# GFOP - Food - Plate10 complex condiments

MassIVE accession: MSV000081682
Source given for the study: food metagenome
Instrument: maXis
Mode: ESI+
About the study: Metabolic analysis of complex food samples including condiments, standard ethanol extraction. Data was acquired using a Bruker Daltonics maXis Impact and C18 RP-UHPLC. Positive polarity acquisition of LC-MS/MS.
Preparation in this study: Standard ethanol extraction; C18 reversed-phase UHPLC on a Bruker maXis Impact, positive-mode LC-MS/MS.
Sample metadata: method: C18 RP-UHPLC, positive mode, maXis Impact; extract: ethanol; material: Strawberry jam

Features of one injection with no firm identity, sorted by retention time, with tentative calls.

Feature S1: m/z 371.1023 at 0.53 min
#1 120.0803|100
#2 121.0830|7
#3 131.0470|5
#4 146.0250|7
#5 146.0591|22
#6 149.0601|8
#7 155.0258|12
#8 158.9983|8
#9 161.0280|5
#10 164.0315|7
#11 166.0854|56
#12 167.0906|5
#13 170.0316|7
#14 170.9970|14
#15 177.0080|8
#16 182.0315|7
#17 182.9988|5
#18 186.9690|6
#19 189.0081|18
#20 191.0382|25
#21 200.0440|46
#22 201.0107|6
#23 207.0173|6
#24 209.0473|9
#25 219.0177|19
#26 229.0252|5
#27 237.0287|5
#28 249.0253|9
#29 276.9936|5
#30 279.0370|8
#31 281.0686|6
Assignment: Precursor loses C6H12O6 to 191.0382. Fragments with one fitting formula: 120.0803 C8H10N+.

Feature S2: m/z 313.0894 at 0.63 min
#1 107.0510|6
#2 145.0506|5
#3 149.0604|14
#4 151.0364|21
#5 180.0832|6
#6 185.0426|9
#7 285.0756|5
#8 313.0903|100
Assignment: Precursor loses C6H10O5 to 151.0364. Fragments with one fitting formula: 145.0506 C7H5N4+.

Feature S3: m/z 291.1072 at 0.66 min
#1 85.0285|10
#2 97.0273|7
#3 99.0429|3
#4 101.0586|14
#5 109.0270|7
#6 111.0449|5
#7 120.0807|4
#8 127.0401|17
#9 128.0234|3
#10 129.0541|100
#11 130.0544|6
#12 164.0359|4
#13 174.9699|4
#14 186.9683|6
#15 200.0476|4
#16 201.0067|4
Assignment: Precursor loses C6H10O5 to 129.0541. Best ion formula, uncertain: C12H19O8+. Another ion of the same compound would help confirm this. Estimated probability 0.73.

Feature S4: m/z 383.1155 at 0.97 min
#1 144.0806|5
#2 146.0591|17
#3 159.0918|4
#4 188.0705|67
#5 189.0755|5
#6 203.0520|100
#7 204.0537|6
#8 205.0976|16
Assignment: Precursor loses C6H12O6 to 203.0520. Best ion formula, uncertain: C12H24NaO12+. Another ion of the same compound would help confirm this. Much of the strong signal is not assigned to this ion.

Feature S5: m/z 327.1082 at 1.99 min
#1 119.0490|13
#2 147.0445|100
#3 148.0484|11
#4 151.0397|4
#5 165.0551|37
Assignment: Precursor loses C6H10O5 to 165.0551, C6H12O6 to 147.0445.

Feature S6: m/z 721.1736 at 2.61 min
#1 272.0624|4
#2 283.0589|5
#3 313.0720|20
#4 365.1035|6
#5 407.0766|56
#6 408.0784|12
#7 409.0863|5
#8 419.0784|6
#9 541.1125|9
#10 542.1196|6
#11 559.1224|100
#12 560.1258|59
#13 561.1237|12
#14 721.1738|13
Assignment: Fragment formulas: 561.1237 C26H25O14+, 559.1224 C30H23O11+, 407.0766 C22H15O8+. [M]+ of C36H33O16; a weak lead is Catechin(4alpha->8)pelargonidin 3-O-beta-glucopyranoside, OCC1OC(Oc2cc3c(O)cc(O)c(C4c5c(O)cc(O)cc5OC(c5ccc(O)c(O)c5)C4O)c3[o+]c2-c2ccc(O)cc2)C(O)C(O)C1O or something close to it. Estimated probability 0.51.
Possible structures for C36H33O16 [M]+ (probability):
  Catechin(4alpha->8)pelargonidin 3-O-beta-glucopyranoside, OCC1OC(Oc2cc3c(O)cc(O)c(C4c5c(O)cc(O)cc5OC(c5ccc(O)c(O)c5)C4O)c3[o+]c2-c2ccc(O)cc2)C(O)C(O)C1O 0.33
  OCC1OC(Oc2c(-c3ccc(O)cc3)[o+]c3cc(O)cc(O)c3c2-c2c(O)cc(O)c3c2OC(c2ccc(O)c(O)c2)C(O)C3)C(O)C(O)C1O 0.09
  OCC1OC(Oc2cc3c(O)cc(O)c(C4c5c(O)cc(O)cc5OC(c5ccc(O)cc5)C4O)c3[o+]c2-c2ccc(O)c(O)c2)C(O)C(O)C1O 0.09
  something else 0.49

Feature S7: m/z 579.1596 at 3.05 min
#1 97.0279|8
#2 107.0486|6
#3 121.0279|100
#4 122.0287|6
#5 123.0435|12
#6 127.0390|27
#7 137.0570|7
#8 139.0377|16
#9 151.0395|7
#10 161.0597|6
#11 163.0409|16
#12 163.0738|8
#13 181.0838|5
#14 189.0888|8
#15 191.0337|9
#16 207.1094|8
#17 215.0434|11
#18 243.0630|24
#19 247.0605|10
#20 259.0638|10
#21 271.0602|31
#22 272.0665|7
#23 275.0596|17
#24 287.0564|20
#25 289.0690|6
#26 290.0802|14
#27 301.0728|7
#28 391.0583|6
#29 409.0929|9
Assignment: Fragments with one fitting formula: 127.0390 C6H7O3+, 123.0435 C7H7O2+, 97.0279 C5H5O2+.

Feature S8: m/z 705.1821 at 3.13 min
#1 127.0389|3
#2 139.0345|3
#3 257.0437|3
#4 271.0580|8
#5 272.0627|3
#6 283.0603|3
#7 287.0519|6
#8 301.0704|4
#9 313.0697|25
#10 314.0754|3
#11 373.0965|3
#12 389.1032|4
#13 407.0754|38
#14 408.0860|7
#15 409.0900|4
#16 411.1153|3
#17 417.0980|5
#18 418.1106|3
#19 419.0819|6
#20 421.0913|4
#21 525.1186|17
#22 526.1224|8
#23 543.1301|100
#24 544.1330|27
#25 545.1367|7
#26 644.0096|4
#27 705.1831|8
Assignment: Precursor loses C6H10O5 to 543.1301, C6H12O6 to 525.1186. Main product ions: 525.1186 C30H21O9+, 407.0754 C22H15O8+, 313.0697 C17H13O6+. Composition C36H33O15+; not identified further.

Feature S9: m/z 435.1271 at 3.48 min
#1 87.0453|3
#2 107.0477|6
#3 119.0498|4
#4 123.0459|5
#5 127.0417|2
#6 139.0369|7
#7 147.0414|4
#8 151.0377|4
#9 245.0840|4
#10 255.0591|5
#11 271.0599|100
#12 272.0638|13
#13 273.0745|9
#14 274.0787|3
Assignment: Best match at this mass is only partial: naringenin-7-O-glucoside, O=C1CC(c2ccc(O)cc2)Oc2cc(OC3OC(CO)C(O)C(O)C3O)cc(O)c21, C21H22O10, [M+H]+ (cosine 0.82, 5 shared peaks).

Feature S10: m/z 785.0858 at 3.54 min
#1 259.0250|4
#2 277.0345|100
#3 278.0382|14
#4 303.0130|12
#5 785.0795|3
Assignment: C34H25O22+; most likely C34H24O22 as [M+H]+. No structure assigned. Class: Tannins. Estimated probability 0.98.
Possible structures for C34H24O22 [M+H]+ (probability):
  Pedunculagin, O=C1OCC2OC(O)C3OC(=O)c4cc(O)c(O)c(O)c4-c4c(cc(O)c(O)c4O)C(=O)OC3C2OC(=O)c2cc(O)c(O)c(O)c2-c2c1cc(O)c(O)c2O 0.30
  something else 0.70

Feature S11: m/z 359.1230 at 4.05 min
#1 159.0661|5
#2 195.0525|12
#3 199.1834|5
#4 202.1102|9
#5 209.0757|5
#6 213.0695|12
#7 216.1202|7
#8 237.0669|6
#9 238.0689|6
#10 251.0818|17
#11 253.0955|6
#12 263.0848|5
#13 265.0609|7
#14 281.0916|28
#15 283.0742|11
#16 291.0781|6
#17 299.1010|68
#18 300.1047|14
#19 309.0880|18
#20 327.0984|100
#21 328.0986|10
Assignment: Precursor loses C2H4O2 to 299.1010. Fragments with one fitting formula: 159.0661 C8H7N4+.

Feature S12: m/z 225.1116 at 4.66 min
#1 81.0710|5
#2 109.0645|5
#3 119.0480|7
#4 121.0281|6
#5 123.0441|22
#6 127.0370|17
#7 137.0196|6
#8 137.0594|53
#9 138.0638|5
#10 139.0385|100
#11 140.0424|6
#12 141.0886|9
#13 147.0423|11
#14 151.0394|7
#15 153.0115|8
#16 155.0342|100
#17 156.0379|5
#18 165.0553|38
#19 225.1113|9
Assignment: Fragments with one fitting formula: 139.0385 C7H7O3+, 123.0441 C7H7O2+.

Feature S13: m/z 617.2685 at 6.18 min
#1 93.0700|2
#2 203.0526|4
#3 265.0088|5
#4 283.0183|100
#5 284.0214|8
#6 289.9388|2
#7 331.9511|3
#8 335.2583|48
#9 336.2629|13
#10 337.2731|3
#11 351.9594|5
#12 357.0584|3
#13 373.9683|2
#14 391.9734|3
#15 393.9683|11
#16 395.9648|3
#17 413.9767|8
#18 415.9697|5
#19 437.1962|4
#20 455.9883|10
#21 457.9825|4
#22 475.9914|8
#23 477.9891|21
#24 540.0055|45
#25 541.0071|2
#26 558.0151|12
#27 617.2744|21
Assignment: Fragment formulas: 335.2583 C21H35O3+, 283.0183 C6H13NaO9P+, 203.0526 C6H12NaO6+. C27H47NaO12P+; most likely C27H47O12P as [M+Na]+. No structure assigned. Class: Glycerophospholipids. Estimated probability 0.98.

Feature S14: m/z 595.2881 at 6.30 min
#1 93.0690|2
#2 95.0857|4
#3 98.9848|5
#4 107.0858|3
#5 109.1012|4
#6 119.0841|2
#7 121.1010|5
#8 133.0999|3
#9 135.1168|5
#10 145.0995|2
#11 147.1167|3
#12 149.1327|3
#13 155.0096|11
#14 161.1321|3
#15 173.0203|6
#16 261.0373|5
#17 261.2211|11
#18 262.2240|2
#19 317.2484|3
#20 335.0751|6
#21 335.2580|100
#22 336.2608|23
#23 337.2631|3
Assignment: Fragment formulas: 335.2580 C21H35O3+, 261.2211 C18H29O+, 173.0203 C3H10O6P+, 155.0096 C3H8O5P+, 135.1168 C10H15+, 121.1010 C9H13+. Likely the lipid LPI 18:3 (C27H47O12P, [M+H]+). Estimated probability 0.78.

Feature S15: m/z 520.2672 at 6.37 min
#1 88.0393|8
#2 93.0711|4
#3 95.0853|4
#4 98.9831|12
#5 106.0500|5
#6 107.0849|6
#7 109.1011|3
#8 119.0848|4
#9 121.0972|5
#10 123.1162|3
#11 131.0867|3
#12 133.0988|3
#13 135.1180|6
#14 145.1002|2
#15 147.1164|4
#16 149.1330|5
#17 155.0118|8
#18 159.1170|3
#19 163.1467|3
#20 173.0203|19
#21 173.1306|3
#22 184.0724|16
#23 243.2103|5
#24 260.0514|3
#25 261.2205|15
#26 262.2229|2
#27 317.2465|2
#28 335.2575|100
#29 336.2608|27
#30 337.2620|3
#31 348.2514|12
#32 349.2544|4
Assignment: Main product ions: 335.2575 C21H35O3+, 184.0724 C5H15NO4P+, 173.0203 C3H10O6P+. Likely the lipid LPS 18:3 (C24H42NO9P, [M+H]+). Estimated probability 0.76.

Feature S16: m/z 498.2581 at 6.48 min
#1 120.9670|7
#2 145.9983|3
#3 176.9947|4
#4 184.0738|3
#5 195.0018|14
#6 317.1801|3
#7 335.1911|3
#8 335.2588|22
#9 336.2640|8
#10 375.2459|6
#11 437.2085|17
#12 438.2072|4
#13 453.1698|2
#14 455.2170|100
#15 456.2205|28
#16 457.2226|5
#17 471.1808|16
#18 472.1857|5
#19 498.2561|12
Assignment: Assigned ions: 455.2170 C21H37NaO7P+, 195.0018 C3H9NaO6P+. Tentatively the lipid LPE 18:3 (C23H42NO7P, [M+Na]+). Estimated probability 0.63.
